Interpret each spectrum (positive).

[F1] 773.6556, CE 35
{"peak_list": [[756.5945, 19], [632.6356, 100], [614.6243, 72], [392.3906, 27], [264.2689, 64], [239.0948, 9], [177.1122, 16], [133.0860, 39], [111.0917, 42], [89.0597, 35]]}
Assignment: A weak lead: PE-Cer 42:1;O2, C44H89N2O6P, [M+H]+. This scan alone may not settle the call. (p = 0.68) The spectrum may be mixed. It comes off at 9.8 min.
Annotated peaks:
- 632.6356 C42H82NO2+ (C2H8NO4P lost)
- 614.6243 C42H80NO+ (C2H10NO5P lost)
- 392.3906 C26H50NO+
- 264.2689 C18H34N+
- 111.0917 C6H11N2+

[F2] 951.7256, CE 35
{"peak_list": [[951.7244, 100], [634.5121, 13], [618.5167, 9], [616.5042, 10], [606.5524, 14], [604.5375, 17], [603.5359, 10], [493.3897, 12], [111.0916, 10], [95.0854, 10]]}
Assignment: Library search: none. No confident formula. Fragments with one fitting formula: 111.0916 C6H11N2+, 95.0854 C7H11+. The spectrum may be mixed. It comes off at 9.8 min.

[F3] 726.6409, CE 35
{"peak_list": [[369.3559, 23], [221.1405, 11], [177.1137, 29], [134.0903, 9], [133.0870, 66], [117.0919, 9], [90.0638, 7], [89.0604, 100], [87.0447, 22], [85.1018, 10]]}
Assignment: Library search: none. No confident formula. Fragments with one fitting formula: 89.0604 C4H9O2+, 87.0447 C4H7O2+, 85.1018 C6H13+. Commonly read as 89.0604 (polyethylene glycol unit), though other structures fit. The spectrum may be mixed. It comes off at 9.8 min.

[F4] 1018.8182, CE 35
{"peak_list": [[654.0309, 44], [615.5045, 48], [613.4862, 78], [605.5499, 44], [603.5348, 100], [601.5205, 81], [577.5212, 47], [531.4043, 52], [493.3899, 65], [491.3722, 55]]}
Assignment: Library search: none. No confident formula. It comes off at 9.8 min.

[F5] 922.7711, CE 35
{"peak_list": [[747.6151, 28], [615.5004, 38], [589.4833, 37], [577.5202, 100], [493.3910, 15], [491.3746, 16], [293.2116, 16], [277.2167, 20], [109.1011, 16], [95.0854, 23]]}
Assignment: Likely formula C55H100O9 ([M+NH4]+, ion C55H104NO9+). (p = 0.81). It comes off at 9.8 min.
Annotated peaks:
- 747.6151 C46H83O7+ (C9H21NO2 lost)
- 589.4833 C37H65O5+
- 577.5202 C37H69O4+
- 491.3746 C30H51O5+
- 293.2116 C18H29O3+
- 277.2167 C18H29O2+
- 109.1011 C8H13+
- 95.0854 C7H11+

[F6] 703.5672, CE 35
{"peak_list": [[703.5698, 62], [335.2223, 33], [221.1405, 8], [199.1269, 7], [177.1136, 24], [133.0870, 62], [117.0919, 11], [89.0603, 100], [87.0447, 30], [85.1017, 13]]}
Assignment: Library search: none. No confident formula. Fragments with one fitting formula: 89.0603 C4H9O2+, 87.0447 C4H7O2+, 85.1017 C6H13+. Commonly read as 89.0603 (polyethylene glycol unit), though other structures fit. The spectrum may be mixed. It comes off at 9.8 min.

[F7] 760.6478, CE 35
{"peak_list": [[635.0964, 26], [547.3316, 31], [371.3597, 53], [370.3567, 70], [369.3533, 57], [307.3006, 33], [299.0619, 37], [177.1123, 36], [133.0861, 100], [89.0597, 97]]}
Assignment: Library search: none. No confident formula. Fragments with one fitting formula: 89.0597 C4H9O2+. Commonly read as 89.0597 (polyethylene glycol unit), though other structures fit. The spectrum may be mixed. It comes off at 9.8 min.

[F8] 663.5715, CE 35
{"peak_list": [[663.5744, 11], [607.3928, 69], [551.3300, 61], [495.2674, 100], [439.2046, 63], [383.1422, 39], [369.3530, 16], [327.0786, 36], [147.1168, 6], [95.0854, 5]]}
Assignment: Ion formula C45H75O3+; adduct and structure open. This scan alone may not settle the call. Much of the strong signal is not assigned to this ion. The spectrum may be mixed. It comes off at 9.8 min.

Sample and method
Acquired on: Obitrap ID-X Tribrid
This injection: method: reversed-phase C18, positive ESI, lipidomics; run type: pooled QC; material: Bone
Dataset: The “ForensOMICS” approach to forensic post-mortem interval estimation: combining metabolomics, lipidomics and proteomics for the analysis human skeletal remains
